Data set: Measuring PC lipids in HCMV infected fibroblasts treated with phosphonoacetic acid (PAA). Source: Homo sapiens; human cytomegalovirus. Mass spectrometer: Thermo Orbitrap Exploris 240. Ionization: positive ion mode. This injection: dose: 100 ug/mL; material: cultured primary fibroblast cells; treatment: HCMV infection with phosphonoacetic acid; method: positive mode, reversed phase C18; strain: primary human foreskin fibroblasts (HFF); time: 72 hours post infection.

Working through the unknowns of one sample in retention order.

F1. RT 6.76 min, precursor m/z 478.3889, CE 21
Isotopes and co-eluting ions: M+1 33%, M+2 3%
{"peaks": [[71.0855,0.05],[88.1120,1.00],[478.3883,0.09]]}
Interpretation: Tentative composition C29H52NO4+. (p = 0.73).
Assigned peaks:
71.0855 C5H11+
88.1120 C5H14N+
478.3883 precursor

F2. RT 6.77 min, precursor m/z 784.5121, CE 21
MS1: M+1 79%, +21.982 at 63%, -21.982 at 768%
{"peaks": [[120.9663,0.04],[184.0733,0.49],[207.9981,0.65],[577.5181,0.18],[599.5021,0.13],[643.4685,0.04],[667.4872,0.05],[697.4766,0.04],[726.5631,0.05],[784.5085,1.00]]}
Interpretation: Likely formula C40H76NO10P ([M+Na]+, ion C40H76NNaO10P+). (p = 0.77).
Assigned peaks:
207.9981 C3H8NNaO6P+
697.4766 C37H71NaO8P+
784.5085 precursor

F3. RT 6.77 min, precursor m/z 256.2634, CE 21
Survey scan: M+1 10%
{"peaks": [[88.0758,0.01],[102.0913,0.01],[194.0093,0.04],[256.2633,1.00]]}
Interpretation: Tentative composition C16H34NO+. May be an in-source fragment.

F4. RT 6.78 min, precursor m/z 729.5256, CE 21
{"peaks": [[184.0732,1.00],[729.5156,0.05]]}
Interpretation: Probably PC 32:3, C40H74NO8P, as [M+H]+. The selected precursor is its M+1 isotope peak. (p = 0.82)

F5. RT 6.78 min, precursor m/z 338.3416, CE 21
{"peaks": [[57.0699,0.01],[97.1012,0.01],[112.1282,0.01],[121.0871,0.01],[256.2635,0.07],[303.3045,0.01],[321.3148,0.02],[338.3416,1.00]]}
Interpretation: Likely formula C22H43NO ([M+H]+, ion C22H44NO+). (p = 0.73).
Assigned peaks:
57.0699 C4H9+
97.1012 C7H13+
256.2635 C16H34NO+
303.3045 C22H39+
321.3148 C22H41O+
338.3416 precursor
Ranked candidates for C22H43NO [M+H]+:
N-cyclohexylhexadecanamide, CCCCCCCCCCCCCCCC(=O)NC1CCCCC1, p=0.11
something else, p=0.89

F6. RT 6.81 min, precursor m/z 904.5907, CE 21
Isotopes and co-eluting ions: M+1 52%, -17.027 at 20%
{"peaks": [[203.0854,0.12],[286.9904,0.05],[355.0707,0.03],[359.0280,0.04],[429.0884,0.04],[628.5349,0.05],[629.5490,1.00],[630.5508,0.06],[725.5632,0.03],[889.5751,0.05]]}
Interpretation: Probably PI 38:4, C47H83O13P, as [M+NH4]+. This ion alone may not settle the call. (p = 0.72).
Assigned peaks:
203.0854 C16H11+
629.5490 C41H73O4+

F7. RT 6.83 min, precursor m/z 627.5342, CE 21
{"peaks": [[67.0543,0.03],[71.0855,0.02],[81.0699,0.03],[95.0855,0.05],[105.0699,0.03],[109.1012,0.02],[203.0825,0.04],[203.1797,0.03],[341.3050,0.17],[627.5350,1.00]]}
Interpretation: Tentative composition C41H71O4+.
Assigned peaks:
67.0543 C5H7+
71.0855 C5H11+
81.0699 C6H9+
95.0855 C7H11+
105.0699 C8H9+
109.1012 C8H13+
203.1797 C15H23+
341.3050 C21H41O3+
627.5350 precursor

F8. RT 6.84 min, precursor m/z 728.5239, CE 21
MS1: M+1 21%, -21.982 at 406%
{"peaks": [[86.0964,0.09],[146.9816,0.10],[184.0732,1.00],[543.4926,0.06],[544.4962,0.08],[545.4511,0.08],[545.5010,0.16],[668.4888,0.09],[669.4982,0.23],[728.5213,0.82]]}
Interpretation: Likely formula C40H74NO8P ([M+H]+, ion C40H75NO8P+). Class: Glycerophospholipids. A better scan would help confirm this. (p = 0.86).
Assigned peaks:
86.0964 C5H12N+
184.0732 C5H15NO4P+
728.5213 precursor

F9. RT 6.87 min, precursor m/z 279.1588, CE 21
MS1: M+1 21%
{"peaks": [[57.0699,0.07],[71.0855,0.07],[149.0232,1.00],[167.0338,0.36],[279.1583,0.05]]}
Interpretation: Tentatively MEHP, CCCCC(CC)COC(=O)c1ccccc1C(=O)O (C16H22O4, [M+H]+). (p = 0.67).
Assigned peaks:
57.0699 C4H9+
71.0855 C5H11+
149.0232 C8H5O3+
167.0338 C8H7O4+
279.1583 precursor
Ranked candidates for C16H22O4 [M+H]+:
MEHP, CCCCC(CC)COC(=O)c1ccccc1C(=O)O, p=0.67
Octyl hydrogen phthalate, CCCCCCCCOC(=O)c1ccccc1C(=O)O, p=0.04
something else, p=0.29

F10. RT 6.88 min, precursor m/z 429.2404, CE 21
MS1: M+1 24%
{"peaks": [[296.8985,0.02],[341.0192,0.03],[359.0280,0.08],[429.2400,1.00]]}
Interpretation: Likely siloxane background ion. A better scan would help confirm this. (p = 0.93)

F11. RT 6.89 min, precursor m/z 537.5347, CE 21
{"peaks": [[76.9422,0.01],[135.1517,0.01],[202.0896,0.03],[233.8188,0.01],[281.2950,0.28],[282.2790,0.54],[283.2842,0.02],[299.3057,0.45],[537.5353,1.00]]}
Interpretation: Likely N-[2-(hexadecanoylamino)ethyl]hexadecanamide, CCCCCCCCCCCCCCCC(=O)NCCNC(=O)CCCCCCCCCCCCCCC or a close isomer (C34H68N2O2, [M+H]+). (p = 0.72).
Assigned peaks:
281.2950 C18H37N2+
282.2790 C18H36NO+
299.3057 C18H39N2O+
537.5353 precursor
Ranked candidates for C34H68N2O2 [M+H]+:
N-[2-(hexadecanoylamino)ethyl]hexadecanamide, CCCCCCCCCCCCCCCC(=O)NCCNC(=O)CCCCCCCCCCCCCCC, p=0.72
2-hexyl-N-[2-(2-hexyldecanoylamino)ethyl]decanamide, CCCCCCCCC(CCCCCC)C(=O)NCCNC(=O)C(CCCCCC)CCCCCCCC, p=0.04
something else, p=0.24

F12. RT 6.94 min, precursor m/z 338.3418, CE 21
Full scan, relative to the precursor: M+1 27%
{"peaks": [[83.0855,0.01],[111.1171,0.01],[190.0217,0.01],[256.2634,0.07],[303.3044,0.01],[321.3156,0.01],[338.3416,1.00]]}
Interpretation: Likely formula C22H43NO ([M+H]+, ion C22H44NO+). (p = 0.75).
Assigned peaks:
83.0855 C6H11+
111.1171 C8H15+
256.2634 C16H34NO+
303.3044 C22H39+
321.3156 C22H41O+
338.3416 precursor
Ranked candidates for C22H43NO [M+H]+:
N-cyclohexylhexadecanamide, CCCCCCCCCCCCCCCC(=O)NC1CCCCC1, p=0.11
something else, p=0.89

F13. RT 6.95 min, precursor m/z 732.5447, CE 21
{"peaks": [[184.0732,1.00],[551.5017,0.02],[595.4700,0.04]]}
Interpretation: Tentative composition C40H77NO8P+. The selected precursor is its M+2 isotope peak. (p = 0.54)

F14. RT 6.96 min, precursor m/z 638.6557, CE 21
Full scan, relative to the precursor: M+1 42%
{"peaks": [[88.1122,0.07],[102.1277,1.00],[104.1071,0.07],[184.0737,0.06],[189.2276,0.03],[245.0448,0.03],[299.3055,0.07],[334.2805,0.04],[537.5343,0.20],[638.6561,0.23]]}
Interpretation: Tentative formulas, best first: C40H84N3O2+, score 0.62. Under C40H84N3O2+: fragment formulas: 537.5343 C34H69N2O2+, 299.3055 C18H39N2O+, 104.1071 C5H14NO+, 102.1277 C6H16N+, 88.1122 C5H14N+.

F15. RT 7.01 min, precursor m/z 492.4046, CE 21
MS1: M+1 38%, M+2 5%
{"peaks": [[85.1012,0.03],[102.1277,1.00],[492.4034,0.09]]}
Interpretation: Tentative composition C30H54NO4+. (p = 0.81)

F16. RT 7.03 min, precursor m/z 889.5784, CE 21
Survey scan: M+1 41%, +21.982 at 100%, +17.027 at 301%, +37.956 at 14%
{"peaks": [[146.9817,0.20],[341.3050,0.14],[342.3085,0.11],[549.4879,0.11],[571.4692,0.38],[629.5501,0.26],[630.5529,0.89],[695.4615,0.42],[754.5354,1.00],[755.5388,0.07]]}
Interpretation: Likely formula C47H85O13P ([M+H]+, ion C47H86O13P+).

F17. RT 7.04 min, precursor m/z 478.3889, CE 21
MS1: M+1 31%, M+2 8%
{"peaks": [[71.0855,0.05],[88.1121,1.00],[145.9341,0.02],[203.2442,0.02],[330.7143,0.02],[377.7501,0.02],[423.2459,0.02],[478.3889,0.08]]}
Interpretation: Tentative composition C29H52NO4+. (p = 0.87).
Assigned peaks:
71.0855 C5H11+
88.1121 C5H14N+
478.3889 precursor

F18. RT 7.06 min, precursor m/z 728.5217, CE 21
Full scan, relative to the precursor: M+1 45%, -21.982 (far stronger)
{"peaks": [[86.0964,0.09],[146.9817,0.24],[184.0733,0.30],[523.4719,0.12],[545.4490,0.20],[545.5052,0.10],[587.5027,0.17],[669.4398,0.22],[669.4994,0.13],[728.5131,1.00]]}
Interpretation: Mass differences fit C2H8NO4P to 587.5027.

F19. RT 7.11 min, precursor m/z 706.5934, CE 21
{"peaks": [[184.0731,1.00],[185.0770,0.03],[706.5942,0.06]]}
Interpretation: Ion formula C39H82N2O6P+; adduct and structure open. Class: Sphingolipids. The selected precursor is its M+1 isotope peak. (p = 0.98) The spectrum may be mixed.

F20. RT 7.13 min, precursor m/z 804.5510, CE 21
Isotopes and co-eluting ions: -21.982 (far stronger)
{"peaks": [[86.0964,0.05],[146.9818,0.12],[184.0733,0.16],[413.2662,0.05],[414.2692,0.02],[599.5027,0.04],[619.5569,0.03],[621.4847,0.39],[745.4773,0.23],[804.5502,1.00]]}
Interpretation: Likely formula C44H80NO8P ([M+Na]+, ion C44H80NNaO8P+). (p = 0.71).
Assigned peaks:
86.0964 C5H12N+
146.9818 C2H5NaO4P+
599.5027 C39H67O4+
745.4773 C41H71NaO8P+
804.5502 precursor

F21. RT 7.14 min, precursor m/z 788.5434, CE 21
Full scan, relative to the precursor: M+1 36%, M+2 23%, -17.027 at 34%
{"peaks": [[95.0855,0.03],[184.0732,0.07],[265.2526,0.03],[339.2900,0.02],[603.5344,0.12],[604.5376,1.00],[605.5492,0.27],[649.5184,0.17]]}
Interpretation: Ion formula C42H79NO10P+; adduct and structure open.

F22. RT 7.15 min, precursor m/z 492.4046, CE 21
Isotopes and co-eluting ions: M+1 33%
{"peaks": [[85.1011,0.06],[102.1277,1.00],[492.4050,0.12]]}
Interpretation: Tentative composition C30H54NO4+. (p = 0.68).
Assigned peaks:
85.1011 C6H13+
102.1277 C6H16N+
492.4050 precursor

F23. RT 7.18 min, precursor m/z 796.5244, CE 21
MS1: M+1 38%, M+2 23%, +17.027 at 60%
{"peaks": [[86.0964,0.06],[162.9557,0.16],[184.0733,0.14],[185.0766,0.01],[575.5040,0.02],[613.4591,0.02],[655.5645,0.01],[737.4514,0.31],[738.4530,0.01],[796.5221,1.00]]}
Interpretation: Tentative composition C42H80KNO8P+. (p = 0.50).
Assigned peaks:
86.0964 C5H12N+
162.9557 C2H5KO4P+
575.5040 C37H67O4+
737.4514 C39H71KO8P+
796.5221 precursor

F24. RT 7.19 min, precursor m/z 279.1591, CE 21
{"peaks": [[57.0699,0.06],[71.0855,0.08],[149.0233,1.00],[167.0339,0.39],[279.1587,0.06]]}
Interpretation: Tentatively MEHP, CCCCC(CC)COC(=O)c1ccccc1C(=O)O (C16H22O4, [M+H]+). (p = 0.67).
Assigned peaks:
57.0699 C4H9+
71.0855 C5H11+
149.0233 C8H5O3+
167.0339 C8H7O4+
279.1587 precursor
Ranked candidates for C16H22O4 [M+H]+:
MEHP, CCCCC(CC)COC(=O)c1ccccc1C(=O)O, p=0.67
Octyl hydrogen phthalate, CCCCCCCCOC(=O)c1ccccc1C(=O)O, p=0.04
something else, p=0.29

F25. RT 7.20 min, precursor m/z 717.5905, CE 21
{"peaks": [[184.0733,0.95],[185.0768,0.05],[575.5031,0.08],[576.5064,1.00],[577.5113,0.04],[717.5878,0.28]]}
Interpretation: Ion formula C40H82N2O6P+; adduct and structure open. The spectrum may be mixed.

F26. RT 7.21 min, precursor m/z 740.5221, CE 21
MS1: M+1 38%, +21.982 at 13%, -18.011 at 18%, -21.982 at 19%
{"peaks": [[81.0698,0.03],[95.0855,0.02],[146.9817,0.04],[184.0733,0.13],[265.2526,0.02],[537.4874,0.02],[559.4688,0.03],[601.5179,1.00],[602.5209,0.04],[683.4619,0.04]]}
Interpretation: Tentative composition C41H75NO8P+. The call may need more than this one scan. (p = 0.53).
Assigned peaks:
184.0733 C5H15NO4P+
601.5179 C39H69O4+
Ranked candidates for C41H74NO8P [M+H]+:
LNAPE 18:2/N-18:2, CCCCCC=CCC=CCCCCCCCC(=O)NCCOP(=O)(O)OCC(O)COC(=O)CCCCCCCC=CCC=CCCCCC, p=0.26
something else, p=0.74

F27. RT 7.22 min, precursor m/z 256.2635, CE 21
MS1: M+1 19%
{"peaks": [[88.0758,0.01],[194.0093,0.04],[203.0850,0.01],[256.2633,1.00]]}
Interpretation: Tentative composition C16H34NO+. May be an in-source fragment.

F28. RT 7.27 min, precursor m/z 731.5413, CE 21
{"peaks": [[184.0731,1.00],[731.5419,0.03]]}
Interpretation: Tentative composition C40H77NO8P+. The spectrum may be mixed.

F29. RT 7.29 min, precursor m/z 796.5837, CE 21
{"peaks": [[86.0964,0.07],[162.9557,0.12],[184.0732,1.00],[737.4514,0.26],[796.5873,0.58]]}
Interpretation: Likely formula C45H82NO8P ([M+H]+, ion C45H83NO8P+). (p = 0.87) The spectrum may be mixed.
Assigned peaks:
86.0964 C5H12N+
184.0732 C5H15NO4P+
796.5873 precursor

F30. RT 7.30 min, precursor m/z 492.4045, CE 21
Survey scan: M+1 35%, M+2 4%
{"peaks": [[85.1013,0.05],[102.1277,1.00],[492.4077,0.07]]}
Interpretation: Tentatively CCCCCCNC(=O)CCC(C)C1CCC2C3C(O)CC4CC(O)CCC4(C)C3CC(O)C12C (C30H53NO4, [M+H]+). (p = 0.51).
Assigned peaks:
85.1013 C6H13+
102.1277 C6H16N+
492.4077 precursor
Ranked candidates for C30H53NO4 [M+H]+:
CCCCCCNC(=O)CCC(C)C1CCC2C3C(O)CC4CC(O)CCC4(C)C3CC(O)C12C, p=0.51
CCCCCCNC(=O)CCC(C)C1CCC2C3C(O)C(O)C4CC(O)CCC4(C)C3CCC12C (in silico), p=0.04
something else, p=0.45
